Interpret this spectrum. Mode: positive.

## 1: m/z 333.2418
57.070 31% C4H9+
69.070 100% C5H9+
83.085 36% C6H11+
89.059 31%
125.132 27% C9H17+
149.096 23% C10H13O+ (C11H20O2 lost)
149.132 29% C11H17+ (C10H16O3 lost)
288.052 27%
293.058 46%
315.231 50% C21H31O2+ (H2O lost)
Annotation: Ion C21H33O3+, likely [M+H]+ of C21H32O3; structure open. Eluted at 457 s.
Chance of each structure for C21H32O3 [M+H]+: 0.16 Camphosterol A, CC(C=CC(C)C1CCC2C3=CC(=O)OC3CCC21C)C(C)CO | 0.12 Demethylincisterol A3, CC(C)C(C)C=CC(C)C1CCC2C3=CC(=O)OC3(O)CCC21C | 0.06 Fusariumin C, CCC(C)C(C)C=CC(C)C1CCC2=C(C(=O)O)C(=O)CCC21C | 0.05 CC1C(=O)OC2OC(C)C3CCC(C4(C)CCCC(C)(C)C4)=C1C23 | 0.05 CC=C1C(C2(C)CCCC(C)(C)C2)=CCC2COC(OC(C)=O)C12 | 0.56 none of these

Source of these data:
Organism or sample type: Alternaria
Mass spectrometer: Q Exactive
Preparation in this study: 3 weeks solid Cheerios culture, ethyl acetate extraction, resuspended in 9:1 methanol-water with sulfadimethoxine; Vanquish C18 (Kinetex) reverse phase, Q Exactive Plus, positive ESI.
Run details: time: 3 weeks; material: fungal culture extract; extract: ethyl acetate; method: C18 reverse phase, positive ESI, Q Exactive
Study: Chemical and Genetic Fungal Diversity
Tags: LCMS, ALTERNARIA
